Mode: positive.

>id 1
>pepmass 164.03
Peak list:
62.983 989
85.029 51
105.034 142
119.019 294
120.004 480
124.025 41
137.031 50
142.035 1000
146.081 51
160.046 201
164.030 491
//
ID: Unknown. tR 11.8 min.

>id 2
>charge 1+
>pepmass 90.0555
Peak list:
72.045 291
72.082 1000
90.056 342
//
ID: By mass alone: 72.045 C3H6NO+. tR 11.1 min.

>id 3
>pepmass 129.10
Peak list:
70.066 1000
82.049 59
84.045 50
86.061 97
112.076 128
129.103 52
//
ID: No annotation. tR 10.8 min.

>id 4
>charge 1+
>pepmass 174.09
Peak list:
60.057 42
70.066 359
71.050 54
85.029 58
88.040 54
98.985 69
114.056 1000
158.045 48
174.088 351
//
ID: By mass alone: 114.056 C5H8NO2+, 88.040 C3H6NO2+, 85.029 C4H5O2+, 71.050 C4H7O+, 70.066 C4H8N+. tR 10.5 min.

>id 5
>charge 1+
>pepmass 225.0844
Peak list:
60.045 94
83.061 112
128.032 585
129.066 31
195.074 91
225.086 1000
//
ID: By mass alone: 129.066 C5H9N2O2+, 83.061 C4H7N2+, 60.045 C2H6NO+. tR 10.6 min.

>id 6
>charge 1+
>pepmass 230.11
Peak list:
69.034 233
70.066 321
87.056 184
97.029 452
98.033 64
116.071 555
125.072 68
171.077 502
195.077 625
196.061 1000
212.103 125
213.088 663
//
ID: By mass alone: 116.071 C5H10NO2+, 87.056 C3H7N2O+. tR 10.5 min.

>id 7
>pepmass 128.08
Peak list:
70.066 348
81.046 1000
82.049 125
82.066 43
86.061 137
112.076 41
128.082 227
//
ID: Unknown. tR 10.8 min.

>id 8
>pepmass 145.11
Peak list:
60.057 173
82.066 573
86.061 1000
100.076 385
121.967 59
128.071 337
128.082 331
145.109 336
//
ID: By mass alone: 128.082 C5H10N3O+, 100.076 C5H10NO+, 86.061 C4H8NO+. tR 10.9 min.

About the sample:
Species: Flavobacterium_sp
MS platform: Q Exactive
Preparation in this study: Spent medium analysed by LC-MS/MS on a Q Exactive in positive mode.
Material: spent medium
Treatment: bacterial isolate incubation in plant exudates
Strain: URHB0058
Method: Q Exactive, positive mode, LC-MS/MS
Dataset: Avena isolates exudates uptake
Accession: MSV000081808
